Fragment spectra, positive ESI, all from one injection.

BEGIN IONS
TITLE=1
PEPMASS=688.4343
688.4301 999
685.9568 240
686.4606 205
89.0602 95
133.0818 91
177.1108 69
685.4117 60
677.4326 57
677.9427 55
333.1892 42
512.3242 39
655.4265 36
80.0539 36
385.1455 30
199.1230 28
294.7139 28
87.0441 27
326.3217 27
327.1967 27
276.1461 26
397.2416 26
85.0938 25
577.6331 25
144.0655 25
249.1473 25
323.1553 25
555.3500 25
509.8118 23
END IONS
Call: By mass alone: 144.0655 C6H10NO3+, 89.0602 C4H9O2+, 87.0441 C4H7O2+. Possible markers: 89.0602 (polyethylene glycol unit). tR 6.0 min.

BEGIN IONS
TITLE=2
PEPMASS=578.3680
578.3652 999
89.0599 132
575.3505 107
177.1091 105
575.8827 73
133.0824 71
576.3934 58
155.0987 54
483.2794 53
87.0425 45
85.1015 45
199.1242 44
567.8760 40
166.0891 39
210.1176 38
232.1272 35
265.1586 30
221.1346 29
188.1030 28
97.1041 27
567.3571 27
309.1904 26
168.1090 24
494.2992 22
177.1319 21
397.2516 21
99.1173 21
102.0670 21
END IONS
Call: By mass alone: 99.1173 C7H15+, 89.0599 C4H9O2+, 85.1015 C6H13+. Possible markers: 89.0599 (polyethylene glycol unit). tR 6.0 min.

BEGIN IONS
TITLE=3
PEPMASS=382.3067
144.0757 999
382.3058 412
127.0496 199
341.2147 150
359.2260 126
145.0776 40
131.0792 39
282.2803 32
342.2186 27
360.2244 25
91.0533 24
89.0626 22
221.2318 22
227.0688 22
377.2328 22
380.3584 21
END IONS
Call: Tentative composition C21H40N3O3+. A better scan would help confirm this. Confidence 0.79. tR 6.0 min.
Peaks: 127.0496 C5H7N2O2+; 144.0757 C5H10N3O2+; 382.3058 precursor

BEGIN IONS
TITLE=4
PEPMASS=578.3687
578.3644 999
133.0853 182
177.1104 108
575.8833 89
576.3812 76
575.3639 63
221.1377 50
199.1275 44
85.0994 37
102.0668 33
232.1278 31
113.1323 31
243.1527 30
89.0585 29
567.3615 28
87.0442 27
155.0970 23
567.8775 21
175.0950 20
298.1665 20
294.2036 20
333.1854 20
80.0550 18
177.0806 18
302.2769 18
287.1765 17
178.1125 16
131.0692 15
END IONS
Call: By mass alone: 113.1323 C8H17+, 87.0442 C4H7O2+. tR 6.0 min.

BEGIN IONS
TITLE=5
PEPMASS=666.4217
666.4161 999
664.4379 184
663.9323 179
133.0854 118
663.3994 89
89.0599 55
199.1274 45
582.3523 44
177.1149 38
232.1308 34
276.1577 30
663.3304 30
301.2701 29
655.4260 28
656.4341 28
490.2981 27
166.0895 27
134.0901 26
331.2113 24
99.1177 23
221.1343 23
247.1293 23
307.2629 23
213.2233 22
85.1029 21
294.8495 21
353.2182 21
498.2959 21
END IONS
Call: By mass alone: 89.0599 C4H9O2+. Possible markers: 89.0599 (polyethylene glycol unit). tR 6.0 min.

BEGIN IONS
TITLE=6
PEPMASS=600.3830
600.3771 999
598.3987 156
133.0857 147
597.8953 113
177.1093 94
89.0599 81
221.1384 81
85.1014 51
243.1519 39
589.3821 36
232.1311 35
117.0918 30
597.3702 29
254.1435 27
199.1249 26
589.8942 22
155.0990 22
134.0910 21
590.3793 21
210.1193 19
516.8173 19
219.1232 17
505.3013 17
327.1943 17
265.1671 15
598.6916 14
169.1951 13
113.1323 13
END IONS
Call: By mass alone: 169.1951 C12H25+, 133.0857 C6H13O3+, 113.1323 C8H17+, 89.0599 C4H9O2+, 85.1014 C6H13+. Possible markers: 133.0857 (polyethylene glycol unit), 89.0599 (polyethylene glycol unit). tR 6.0 min.

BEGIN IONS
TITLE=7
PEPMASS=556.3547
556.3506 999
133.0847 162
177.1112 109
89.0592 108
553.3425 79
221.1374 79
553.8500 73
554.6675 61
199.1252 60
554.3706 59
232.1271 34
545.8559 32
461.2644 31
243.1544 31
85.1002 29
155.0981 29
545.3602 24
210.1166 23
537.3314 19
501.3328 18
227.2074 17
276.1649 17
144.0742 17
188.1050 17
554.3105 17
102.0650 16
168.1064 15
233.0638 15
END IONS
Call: By mass alone: 89.0592 C4H9O2+. Possible markers: 89.0592 (polyethylene glycol unit). tR 6.0 min.

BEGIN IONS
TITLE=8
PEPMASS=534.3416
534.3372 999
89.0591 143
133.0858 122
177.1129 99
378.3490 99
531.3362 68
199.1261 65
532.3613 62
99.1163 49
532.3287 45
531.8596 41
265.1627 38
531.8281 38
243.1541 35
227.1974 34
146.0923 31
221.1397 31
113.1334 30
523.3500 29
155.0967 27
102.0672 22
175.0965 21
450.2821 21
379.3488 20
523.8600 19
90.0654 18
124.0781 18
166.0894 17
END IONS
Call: By mass alone: 146.0923 C5H12N3O2+, 133.0858 C6H13O3+, 99.1163 C7H15+, 89.0591 C4H9O2+. Possible markers: 133.0858 (polyethylene glycol unit), 89.0591 (polyethylene glycol unit). tR 6.0 min.

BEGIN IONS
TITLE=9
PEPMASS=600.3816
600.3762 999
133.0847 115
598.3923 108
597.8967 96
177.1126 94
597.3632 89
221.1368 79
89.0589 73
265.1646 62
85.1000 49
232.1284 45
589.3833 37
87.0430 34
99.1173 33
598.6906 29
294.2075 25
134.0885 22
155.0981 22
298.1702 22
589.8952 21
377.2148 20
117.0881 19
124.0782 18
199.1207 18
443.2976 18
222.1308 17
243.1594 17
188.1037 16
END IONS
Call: By mass alone: 99.1173 C7H15+, 89.0589 C4H9O2+. Possible markers: 89.0589 (polyethylene glycol unit). tR 6.0 min.

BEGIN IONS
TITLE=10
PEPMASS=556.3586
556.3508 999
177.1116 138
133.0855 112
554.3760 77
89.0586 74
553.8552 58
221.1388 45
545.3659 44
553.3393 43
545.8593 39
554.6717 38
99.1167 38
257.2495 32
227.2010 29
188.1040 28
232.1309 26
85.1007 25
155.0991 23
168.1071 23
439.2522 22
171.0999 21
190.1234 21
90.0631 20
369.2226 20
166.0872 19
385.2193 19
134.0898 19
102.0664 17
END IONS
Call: By mass alone: 133.0855 C6H13O3+, 99.1167 C7H15+, 85.1007 C6H13+. Possible markers: 133.0855 (polyethylene glycol unit). tR 6.0 min.

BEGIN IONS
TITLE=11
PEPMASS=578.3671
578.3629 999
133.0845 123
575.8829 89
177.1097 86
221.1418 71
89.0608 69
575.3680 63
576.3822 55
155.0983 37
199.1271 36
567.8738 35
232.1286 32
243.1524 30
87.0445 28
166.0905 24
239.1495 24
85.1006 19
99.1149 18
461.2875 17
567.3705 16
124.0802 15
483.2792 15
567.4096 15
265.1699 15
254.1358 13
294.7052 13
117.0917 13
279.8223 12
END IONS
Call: By mass alone: 87.0445 C4H7O2+, 85.1006 C6H13+. tR 6.0 min.

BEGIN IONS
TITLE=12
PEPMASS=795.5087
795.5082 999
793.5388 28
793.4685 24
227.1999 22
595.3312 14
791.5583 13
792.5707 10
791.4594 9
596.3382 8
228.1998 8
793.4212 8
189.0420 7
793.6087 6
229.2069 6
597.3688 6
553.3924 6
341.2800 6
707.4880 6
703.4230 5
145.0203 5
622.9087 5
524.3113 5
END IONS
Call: Ion formula C38H76NaO15+; adduct and structure open. Another ion of the same compound would help confirm this. tR 6.1 min.

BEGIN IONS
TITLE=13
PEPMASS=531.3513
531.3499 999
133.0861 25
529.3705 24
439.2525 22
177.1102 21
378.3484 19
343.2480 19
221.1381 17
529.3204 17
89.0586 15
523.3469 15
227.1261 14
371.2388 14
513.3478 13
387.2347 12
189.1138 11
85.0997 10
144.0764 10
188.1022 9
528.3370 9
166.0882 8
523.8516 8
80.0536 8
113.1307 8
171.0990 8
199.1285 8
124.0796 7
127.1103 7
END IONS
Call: Tentative composition C26H52NaO9+. Another ion of the same compound would help confirm this. tR 6.1 min.

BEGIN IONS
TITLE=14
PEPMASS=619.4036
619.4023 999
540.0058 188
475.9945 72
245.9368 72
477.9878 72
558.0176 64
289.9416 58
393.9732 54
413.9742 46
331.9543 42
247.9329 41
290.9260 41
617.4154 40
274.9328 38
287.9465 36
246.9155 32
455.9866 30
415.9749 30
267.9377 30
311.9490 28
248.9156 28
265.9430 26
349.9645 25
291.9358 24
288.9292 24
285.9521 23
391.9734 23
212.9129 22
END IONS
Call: Tentative composition C30H60NaO11+. A better scan would help confirm this. tR 6.1 min.

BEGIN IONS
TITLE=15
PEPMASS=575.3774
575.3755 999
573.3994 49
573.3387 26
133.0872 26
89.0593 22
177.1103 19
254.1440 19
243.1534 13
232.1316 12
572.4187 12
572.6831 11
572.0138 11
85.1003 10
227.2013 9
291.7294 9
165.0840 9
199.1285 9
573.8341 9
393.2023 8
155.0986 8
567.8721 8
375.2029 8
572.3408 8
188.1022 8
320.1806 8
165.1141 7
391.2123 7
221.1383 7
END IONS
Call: Tentative composition C28H56NaO10+. A better scan would help confirm this. tR 6.1 min.

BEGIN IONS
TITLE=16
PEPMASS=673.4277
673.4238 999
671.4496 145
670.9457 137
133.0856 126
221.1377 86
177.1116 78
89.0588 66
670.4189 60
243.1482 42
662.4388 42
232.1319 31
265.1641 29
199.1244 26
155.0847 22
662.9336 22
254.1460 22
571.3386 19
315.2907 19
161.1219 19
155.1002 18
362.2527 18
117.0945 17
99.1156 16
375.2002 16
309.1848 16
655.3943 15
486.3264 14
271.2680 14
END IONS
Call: By mass alone: 155.0847 C12H11+, 133.0856 C6H13O3+, 89.0588 C4H9O2+. Possible markers: 133.0856 (polyethylene glycol unit), 89.0588 (polyethylene glycol unit). tR 6.2 min.

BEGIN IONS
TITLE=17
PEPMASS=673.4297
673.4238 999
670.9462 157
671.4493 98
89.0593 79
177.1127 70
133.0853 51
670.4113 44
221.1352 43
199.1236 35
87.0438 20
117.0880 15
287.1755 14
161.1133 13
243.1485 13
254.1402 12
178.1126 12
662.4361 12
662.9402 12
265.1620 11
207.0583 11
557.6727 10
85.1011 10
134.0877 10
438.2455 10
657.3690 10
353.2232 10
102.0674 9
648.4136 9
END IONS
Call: By mass alone: 89.0593 C4H9O2+, 87.0438 C4H7O2+, 85.1011 C6H13+. Possible markers: 89.0593 (polyethylene glycol unit). tR 6.2 min.

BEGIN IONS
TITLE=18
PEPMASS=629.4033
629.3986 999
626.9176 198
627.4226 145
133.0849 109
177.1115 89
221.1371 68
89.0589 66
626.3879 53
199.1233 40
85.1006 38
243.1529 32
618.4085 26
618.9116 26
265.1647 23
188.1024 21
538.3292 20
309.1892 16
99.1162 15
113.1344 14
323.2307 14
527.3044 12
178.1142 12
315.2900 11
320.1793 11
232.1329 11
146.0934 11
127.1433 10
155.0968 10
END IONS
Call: By mass alone: 99.1162 C7H15+, 89.0589 C4H9O2+, 85.1006 C6H13+. Possible markers: 89.0589 (polyethylene glycol unit). tR 6.2 min.

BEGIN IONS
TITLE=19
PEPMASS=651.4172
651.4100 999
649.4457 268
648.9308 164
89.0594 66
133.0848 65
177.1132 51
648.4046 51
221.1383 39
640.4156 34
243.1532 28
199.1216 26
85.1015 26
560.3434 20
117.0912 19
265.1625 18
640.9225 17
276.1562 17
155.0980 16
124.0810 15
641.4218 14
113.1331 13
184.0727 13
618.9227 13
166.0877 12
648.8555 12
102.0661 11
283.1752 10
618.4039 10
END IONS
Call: By mass alone: 117.0912 C6H13O2+, 89.0594 C4H9O2+, 85.1015 C6H13+. Possible markers: 89.0594 (polyethylene glycol unit). tR 6.2 min.
